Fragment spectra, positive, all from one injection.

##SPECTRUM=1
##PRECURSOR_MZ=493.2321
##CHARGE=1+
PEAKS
289.0956  1.00 C16H14N2NaO2+;
447.2262  0.59 C25H32N2NaO4+ (loss of CH2O2);
261.1007  0.12 C15H14N2NaO+;
243.0901  0.03;
424.5220  0.02;
378.9505  0.02;
335.3964  0.02;
431.1444  0.01
Assignment: Ion formula probably C26H34N2NaO6+. Another ion of the same compound would help confirm this. Elutes at 222 s.

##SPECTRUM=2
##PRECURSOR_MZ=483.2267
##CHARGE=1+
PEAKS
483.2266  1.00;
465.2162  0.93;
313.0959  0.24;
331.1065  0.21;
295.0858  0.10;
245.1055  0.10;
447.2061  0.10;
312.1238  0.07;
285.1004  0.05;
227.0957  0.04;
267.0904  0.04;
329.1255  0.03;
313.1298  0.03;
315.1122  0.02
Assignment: Mass differences fit H2O to 465.2162, 2 H2O to 447.2061. Tentative formulas, best first: C30H31N2O4+, score 0.78. The first would be C30H30N2O4 as [M+H]+. Assuming C30H31N2O4+: fragments: 465.2162 C30H29N2O3+, 447.2061 C30H27N2O2+, 331.1065 C20H15N2O3+, 313.0959 C20H13N2O2+, 312.1238 C18H18NO4+, 295.0858 C20H11N2O+. Elutes at 232 s.

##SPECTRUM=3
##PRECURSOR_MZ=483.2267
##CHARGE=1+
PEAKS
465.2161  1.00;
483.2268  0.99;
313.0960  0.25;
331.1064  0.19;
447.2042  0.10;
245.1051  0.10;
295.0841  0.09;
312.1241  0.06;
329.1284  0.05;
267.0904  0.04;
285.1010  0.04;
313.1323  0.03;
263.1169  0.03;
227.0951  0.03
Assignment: Mass differences fit H2O to 465.2161, 2 H2O to 447.2042. Tentative formulas, best first: C30H31N2O4+, score 0.75; C22H35N4O6S+, score 0.13. The first would be C30H30N2O4 as [M+H]+. Assuming C30H31N2O4+: fragment formulas: 465.2161 C30H29N2O3+, 331.1064 C20H15N2O3+, 329.1284 C21H17N2O2+, 313.0960 C20H13N2O2+, 312.1241 C18H18NO4+. Elutes at 233 s.

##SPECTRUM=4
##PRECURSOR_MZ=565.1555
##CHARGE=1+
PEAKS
409.0918  1.00;
379.0813  0.86;
427.1025  0.84 C22H19O9+ (loss of C4H10O5);
511.1230  0.67 C26H23O11+ (loss of 3 H2O);
391.0808  0.47;
481.1141  0.42 C25H21O10+ (loss of CH8O4);
325.0709  0.37 C18H13O6+;
397.0907  0.37 C21H17O8+ (loss of C5H12O6);
529.1335  0.36 C26H25O12+ (loss of 2 H2O);
493.1147  0.23 C26H21O10+ (loss of H8O4);
433.0910  0.22 C24H17O8+ (loss of C2H12O6);
349.0710  0.22;
499.1235  0.21 C25H23O11+ (loss of CH6O3);
337.0704  0.21 C19H13O6+
Assignment: Composition C26H29O14+; not identified further. Likely class: Flavonoids. Elutes at 240 s.

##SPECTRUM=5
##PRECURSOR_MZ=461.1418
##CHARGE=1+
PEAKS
461.1418  1.00 precursor;
205.0471  0.91 C9H10NaO4+;
266.0758  0.60 C11H15NaO6+•;
267.0828  0.10 C11H16NaO6+ (loss of C10H10O4);
431.1313  0.06 C20H24NaO9+ (loss of CH2O);
335.1623  0.02;
251.2475  0.02;
223.0589  0.02;
289.8699  0.02;
189.1856  0.02;
82.9618  0.02;
117.9059  0.02
Assignment: Likely formula C21H26O10 ([M+Na]+, ion C21H26NaO10+). Elutes at 242 s.
Candidates for C21H26O10 [M+Na]+, with the chance of each: COc1cc(C(=O)C(CO)Oc2c(OC)cc(C(O)C(O)CO)cc2OC)ccc1O (in silico) (23%); not listed (77%)

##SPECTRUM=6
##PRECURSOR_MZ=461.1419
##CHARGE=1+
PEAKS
461.1416  1.00 precursor;
205.0471  0.72 C9H10NaO4+;
266.0763  0.54 C11H15NaO6+•;
267.0843  0.10 C11H16NaO6+ (loss of C10H10O4);
431.1308  0.04 C20H24NaO9+ (loss of CH2O);
102.1009  0.02;
162.0343  0.02;
84.0411  0.02;
328.7495  0.02;
74.0200  0.02;
266.1028  0.01
Assignment: Likely formula C21H26O10 ([M+Na]+, ion C21H26NaO10+). Elutes at 243 s.
Candidates for C21H26O10 [M+Na]+, with the chance of each: COc1cc(C(=O)C(CO)Oc2c(OC)cc(C(O)C(O)CO)cc2OC)ccc1O (in silico) (23%); not listed (77%)

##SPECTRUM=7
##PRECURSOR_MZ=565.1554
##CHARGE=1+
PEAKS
379.0804  1.00;
409.0918  0.73;
397.0916  0.70 C21H17O8+ (loss of C5H12O6);
427.1031  0.45 C22H19O9+ (loss of C4H10O5);
469.1149  0.39 C24H21O10+ (loss of C2H8O4);
325.0719  0.37 C18H13O6+;
511.1252  0.37 C26H23O11+ (loss of 3 H2O);
391.0799  0.33;
451.1014  0.32 C24H19O9+ (loss of C2H10O5);
529.1332  0.30 C26H25O12+ (loss of 2 H2O);
457.1117  0.30 C23H21O10+ (loss of C3H8O4);
481.1114  0.28 C25H21O10+ (loss of CH8O4);
445.1089  0.27;
337.0716  0.26 C19H13O6+
Assignment: Composition C26H29O14+; not identified further. Likely class: Flavonoids. Elutes at 246 s.

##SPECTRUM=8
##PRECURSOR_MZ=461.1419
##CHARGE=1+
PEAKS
461.1419  1.00 precursor;
205.0470  0.73 C9H10NaO4+;
266.0759  0.56 C11H15NaO6+•;
267.0838  0.12 C11H16NaO6+ (loss of C10H10O4);
195.7939  0.04;
109.9309  0.04
Assignment: Likely formula C21H26O10 ([M+Na]+, ion C21H26NaO10+). Elutes at 246 s.
Candidates for C21H26O10 [M+Na]+, with the chance of each: COc1cc(C(=O)C(CO)Oc2c(OC)cc(C(O)C(O)CO)cc2OC)ccc1O (in silico) (23%); not listed (77%)

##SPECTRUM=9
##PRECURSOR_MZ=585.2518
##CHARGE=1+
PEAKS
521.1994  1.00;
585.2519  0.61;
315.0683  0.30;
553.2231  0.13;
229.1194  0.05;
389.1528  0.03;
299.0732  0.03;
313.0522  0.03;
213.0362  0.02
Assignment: Ion formula probably C28H41O13+. A better scan would help confirm this. Elutes at 264 s.

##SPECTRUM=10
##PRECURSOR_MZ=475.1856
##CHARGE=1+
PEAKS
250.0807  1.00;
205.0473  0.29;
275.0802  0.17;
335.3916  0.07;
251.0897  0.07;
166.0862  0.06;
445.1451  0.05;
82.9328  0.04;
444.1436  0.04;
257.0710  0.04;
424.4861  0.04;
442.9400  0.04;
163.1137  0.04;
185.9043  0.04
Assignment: Ion formula probably C27H27N2O6+. A better scan would help confirm this. Elutes at 267 s.

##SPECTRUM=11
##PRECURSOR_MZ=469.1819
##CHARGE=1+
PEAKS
307.1286  1.00 C15H19N2O5+ (loss of C6H10O5);
325.1392  0.99 C15H21N2O6+ (loss of C6H8O4);
191.0814  0.64 C10H11N2O2+;
415.1492  0.30 C21H23N2O7+ (loss of 3 H2O);
433.1601  0.26 C21H25N2O8+ (loss of 2 H2O);
451.1711  0.25 C21H27N2O9+ (loss of H2O);
289.1184  0.21 C15H17N2O4+ (loss of C6H12O6);
331.1282  0.21 C17H19N2O5+ (loss of C4H10O5);
349.1391  0.17 C17H21N2O6+ (loss of C4H8O4);
397.1389  0.16 C21H21N2O6+ (loss of H8O4);
81.0341  0.13 C5H5O+;
389.1702  0.09 C20H25N2O6+ (loss of CH4O4);
109.0285  0.06 C6H5O2+;
83.0497  0.06 C5H7O+
Assignment: Ion formula probably C21H29N2O10+. Elutes at 267 s.

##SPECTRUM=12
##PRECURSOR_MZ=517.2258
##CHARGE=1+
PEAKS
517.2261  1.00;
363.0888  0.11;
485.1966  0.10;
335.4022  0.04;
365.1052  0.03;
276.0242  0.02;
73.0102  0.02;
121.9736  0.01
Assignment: Ion formula probably C22H38NaO12+. Elutes at 270 s.

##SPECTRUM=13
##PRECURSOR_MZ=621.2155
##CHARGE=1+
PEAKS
621.2151  1.00 precursor;
201.0370  0.37 C6H10NaO6+;
409.1097  0.24 C17H22NaO10+;
185.0422  0.17 C6H10NaO5+;
234.0859  0.09 C11H15NaO4+•;
231.0632  0.07 C11H12NaO4+;
232.0698  0.07 C11H13NaO4+•;
113.0214  0.06 C3H6NaO3+;
82.0351  0.06;
96.0180  0.05;
430.9407  0.05;
179.1612  0.04;
152.8866  0.04;
95.0112  0.04 C3H4NaO2+
Assignment: Ion formula probably C28H38NaO14+. Elutes at 271 s.

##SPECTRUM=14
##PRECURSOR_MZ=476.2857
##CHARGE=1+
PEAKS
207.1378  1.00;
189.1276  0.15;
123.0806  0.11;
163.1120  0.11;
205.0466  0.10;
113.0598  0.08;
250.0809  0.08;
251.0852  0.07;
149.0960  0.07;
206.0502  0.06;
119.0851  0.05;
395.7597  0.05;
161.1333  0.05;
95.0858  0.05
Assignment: Small ions: 163.1120 C11H15O+, 161.1333 C12H17+, 123.0806 C8H11O+, 119.0851 C9H11+, 113.0598 C6H9O2+. Elutes at 274 s.

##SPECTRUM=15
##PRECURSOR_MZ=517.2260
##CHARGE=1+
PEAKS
517.2260  1.00 precursor;
485.1988  0.12 C21H34NaO11+ (loss of CH4O);
467.1889  0.11;
315.0700  0.03 C11H16NaO9+;
291.0683  0.03 C9H16NaO9+;
271.0787  0.03 C10H16NaO7+;
193.1194  0.02 C10H18NaO2+;
343.6652  0.02;
172.9063  0.01
Assignment: Likely formula C22H38O12 ([M+Na]+, ion C22H38NaO12+). Elutes at 275 s.

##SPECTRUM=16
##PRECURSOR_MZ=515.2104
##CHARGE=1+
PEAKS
515.2098  1.00 precursor;
271.0785  0.35 C10H16NaO7+;
483.1815  0.21;
413.1407  0.06 C17H26NaO10+ (loss of C5H10O2);
320.0885  0.02;
340.1491  0.02;
264.7793  0.02;
170.0092  0.02;
96.8917  0.02;
67.8911  0.02
Assignment: Ion formula probably C22H36NaO12+. Elutes at 282 s.

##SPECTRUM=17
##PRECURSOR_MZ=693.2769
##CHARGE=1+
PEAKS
319.1287  1.00 C16H19N2O5+;
301.1184  0.52 C16H17N2O4+;
337.1388  0.16 C16H21N2O6+;
204.0651  0.11 C11H10NO3+;
335.3823  0.08;
298.1630  0.04;
259.1079  0.04
Assignment: Ion formula probably C35H41N4O11+. Likely class: Tetrapyrroles and derivatives. Elutes at 283 s.

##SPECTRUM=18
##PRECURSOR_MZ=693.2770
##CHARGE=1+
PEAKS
319.1287  1.00 C16H19N2O5+;
301.1182  0.43 C16H17N2O4+;
204.0655  0.15 C11H10NO3+;
337.1399  0.15 C16H21N2O6+;
675.2722  0.05;
325.1178  0.05 C18H17N2O4+;
259.1076  0.03;
357.1440  0.03;
166.0865  0.03;
551.1514  0.01;
615.4534  0.01;
236.1893  0.01;
679.4456  0.01;
657.2571  0.01
Assignment: Likely formula C35H40N4O11 ([M+H]+, ion C35H41N4O11+). Likely class: Tetrapyrroles and derivatives. Elutes at 284 s.
Candidates for C35H40N4O11 [M+H]+, with the chance of each: COC(=O)C1C(=O)c2c([nH]c(Cc3[nH]c(C=O)c(C)c3CCO)c2C)C1c1[nH]c(C=C2NC(=O)C(C(O)CO)=C2CO)c(C)c1CCC(=O)O (in silico) (11%); not listed (89%)

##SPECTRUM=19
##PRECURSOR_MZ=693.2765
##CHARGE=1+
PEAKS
319.1286  1.00 C16H19N2O5+;
301.1180  0.44 C16H17N2O4+;
337.1394  0.17 C16H21N2O6+;
204.0653  0.15 C11H10NO3+;
325.1184  0.05 C18H17N2O4+;
259.1069  0.04 C14H15N2O3+;
675.2637  0.03;
166.0864  0.03;
357.1449  0.02;
343.1279  0.01
Assignment: Likely formula C35H40N4O11 ([M+H]+, ion C35H41N4O11+). Likely class: Tetrapyrroles and derivatives. Elutes at 285 s.
Candidates for C35H40N4O11 [M+H]+, with the chance of each: COC(=O)C1C(=O)c2c([nH]c(Cc3[nH]c(C=O)c(C)c3CCO)c2C)C1c1[nH]c(C=C2NC(=O)C(C(O)CO)=C2CO)c(C)c1CCC(=O)O (in silico) (11%); not listed (89%)

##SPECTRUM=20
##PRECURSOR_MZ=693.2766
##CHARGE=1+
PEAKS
319.1289  1.00 C16H19N2O5+;
301.1181  0.46 C16H17N2O4+;
337.1399  0.17 C16H21N2O6+;
204.0656  0.12 C11H10NO3+;
324.9695  0.07;
683.3253  0.07;
154.0013  0.06;
405.9940  0.06;
606.0374  0.06;
646.7741  0.06;
422.4801  0.06;
150.9747  0.05
Assignment: Likely formula C35H40N4O11 ([M+H]+, ion C35H41N4O11+). Likely class: Tetrapyrroles and derivatives. Elutes at 287 s.
Candidates for C35H40N4O11 [M+H]+, with the chance of each: COC(=O)C1C(=O)c2c([nH]c(Cc3[nH]c(C=O)c(C)c3CCO)c2C)C1c1[nH]c(C=C2NC(=O)C(C(O)CO)=C2CO)c(C)c1CCC(=O)O (in silico) (11%); not listed (89%)

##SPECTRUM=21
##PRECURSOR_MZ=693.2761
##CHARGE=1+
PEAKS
319.1288  1.00 C16H19N2O5+;
301.1179  0.48 C16H17N2O4+;
337.1391  0.19 C16H21N2O6+;
204.0662  0.10 C11H10NO3+;
335.4091  0.04;
166.0867  0.02;
259.1084  0.02;
435.8239  0.02;
573.1455  0.02;
182.9435  0.02;
656.1566  0.02;
230.9220  0.02;
82.9322  0.02;
95.9719  0.02
Assignment: Ion formula probably C35H41N4O11+. Likely class: Tetrapyrroles and derivatives. Elutes at 288 s.

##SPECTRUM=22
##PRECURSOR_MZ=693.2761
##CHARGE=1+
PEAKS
319.1286  1.00 C16H19N2O5+;
301.1182  0.46 C16H17N2O4+;
337.1401  0.16 C16H21N2O6+;
204.0653  0.13 C11H10NO3+;
259.1079  0.06 C14H15N2O3+;
511.8506  0.02;
325.1163  0.02;
672.9636  0.02;
528.2989  0.02;
471.9705  0.02;
357.1472  0.02;
643.0460  0.02;
93.9714  0.01;
59.0888  0.01
Assignment: Ion formula probably C35H41N4O11+. Likely class: Tetrapyrroles and derivatives. Elutes at 289 s.

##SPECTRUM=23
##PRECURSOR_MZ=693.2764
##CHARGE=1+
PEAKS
319.1292  1.00 C16H19N2O5+;
301.1174  0.34 C16H17N2O4+;
337.1395  0.22 C16H21N2O6+;
204.0658  0.09 C11H10NO3+;
161.0706  0.08 C9H9N2O+;
415.9301  0.08;
582.6597  0.07;
558.8935  0.07;
123.8305  0.07;
341.0972  0.07;
53.0633  0.05
Assignment: Likely formula C35H40N4O11 ([M+H]+, ion C35H41N4O11+). Likely class: Tetrapyrroles and derivatives. Elutes at 289 s.
Candidates for C35H40N4O11 [M+H]+, with the chance of each: COC(=O)C1C(=O)c2c([nH]c(Cc3[nH]c(C=O)c(C)c3CCO)c2C)C1c1[nH]c(C=C2NC(=O)C(C(O)CO)=C2CO)c(C)c1CCC(=O)O (in silico) (11%); not listed (89%)

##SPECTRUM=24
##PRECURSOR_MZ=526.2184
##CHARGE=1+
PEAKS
325.1180  1.00 C18H17N2O4+;
494.1928  0.34 C26H28N3O7+ (loss of CH4O);
166.0862  0.33 C9H12NO2+;
329.1123  0.17 C17H17N2O5+ (loss of C10H15NO3);
341.1124  0.13 C18H17N2O5+ (loss of C9H15NO3);
204.0654  0.12 C11H10NO3+;
343.1275  0.11 C18H19N2O5+ (loss of C9H13NO3);
452.1812  0.06 C24H26N3O6+ (loss of C3H6O2);
476.1817  0.06 C26H26N3O6+ (loss of CH6O2);
138.0914  0.05 C8H12NO+;
297.1233  0.04 C17H17N2O3+;
335.3797  0.04;
153.1269  0.04;
190.0500  0.04
Assignment: Likely formula C27H31N3O8 ([M+H]+, ion C27H32N3O8+). Likely class: Tetrapyrroles and derivatives. Elutes at 292 s.

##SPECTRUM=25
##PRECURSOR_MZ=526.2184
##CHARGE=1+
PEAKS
325.1183  1.00 C18H17N2O4+;
494.1922  0.45 C26H28N3O7+ (loss of CH4O);
166.0863  0.37 C9H12NO2+;
329.1148  0.21 C17H17N2O5+ (loss of C10H15NO3);
343.1279  0.16 C18H19N2O5+ (loss of C9H13NO3);
153.1274  0.14 C10H17O+;
341.1148  0.12 C18H17N2O5+ (loss of C9H15NO3);
204.0658  0.11 C11H10NO3+;
335.4131  0.11;
335.3752  0.10;
476.1789  0.08;
206.0818  0.06 C11H12NO3+;
452.1820  0.06 C24H26N3O6+ (loss of C3H6O2);
136.9773  0.05
Assignment: Likely formula C27H31N3O8 ([M+H]+, ion C27H32N3O8+). Likely class: Tetrapyrroles and derivatives. Elutes at 293 s.

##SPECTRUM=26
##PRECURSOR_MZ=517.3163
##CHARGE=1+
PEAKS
517.3156  1.00 precursor;
499.3059  0.40 C30H43O6+ (loss of H2O);
481.2951  0.15 C30H41O5+ (loss of 2 H2O);
453.2998  0.08 C29H41O4+ (loss of CH2O2 + H2O);
335.3866  0.07;
467.1882  0.06;
203.1440  0.05 C14H19O+;
187.1478  0.04 C14H19+;
213.1273  0.04 C15H17O+;
189.1265  0.04;
221.1513  0.04;
417.2789  0.04 C29H37O2+ (loss of CH8O5);
182.1392  0.03;
81.0479  0.03
Assignment: Likely formula C30H44O7 ([M+H]+, ion C30H45O7+). Elutes at 302 s.

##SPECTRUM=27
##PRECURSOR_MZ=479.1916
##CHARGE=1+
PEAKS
189.0909  1.00 C12H13O2+;
181.0858  0.82 C10H13O3+;
155.0701  0.64 C8H11O3+;
207.1013  0.45 C12H15O3+;
361.1651  0.44 C20H25O6+ (loss of C4H6O4);
167.0701  0.32 C9H11O3+;
161.0597  0.28 C10H9O2+;
285.1125  0.23 C17H17O4+ (loss of C7H14O6);
359.1486  0.21 C20H23O6+ (loss of C4H8O4);
315.1242  0.21 C18H19O5+ (loss of C6H12O5);
479.1851  0.19;
251.0912  0.18 C13H15O5+;
317.1383  0.14 C18H21O5+ (loss of C6H10O5);
303.0501  0.14 C15H11O7+ (loss of C9H20O3)
Assignment: Likely formula C24H30O10 ([M+H]+, ion C24H31O10+). Elutes at 307 s.

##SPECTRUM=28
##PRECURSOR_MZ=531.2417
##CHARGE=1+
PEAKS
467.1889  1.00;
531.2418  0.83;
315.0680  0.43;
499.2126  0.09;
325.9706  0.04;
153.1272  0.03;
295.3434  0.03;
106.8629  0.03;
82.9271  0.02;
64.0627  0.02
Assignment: Ion formula probably C25H39O12+. A better scan would help confirm this. Elutes at 307 s.

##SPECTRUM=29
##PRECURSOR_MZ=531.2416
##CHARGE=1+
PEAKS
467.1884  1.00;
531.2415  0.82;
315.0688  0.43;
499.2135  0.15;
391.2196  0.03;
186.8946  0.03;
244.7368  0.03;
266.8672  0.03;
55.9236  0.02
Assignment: Ion formula probably C25H39O12+. A better scan would help confirm this. Elutes at 308 s.

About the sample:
Organism or sample type: Theobroma cacao
Instrument: Orbitrap Fusion
Sample: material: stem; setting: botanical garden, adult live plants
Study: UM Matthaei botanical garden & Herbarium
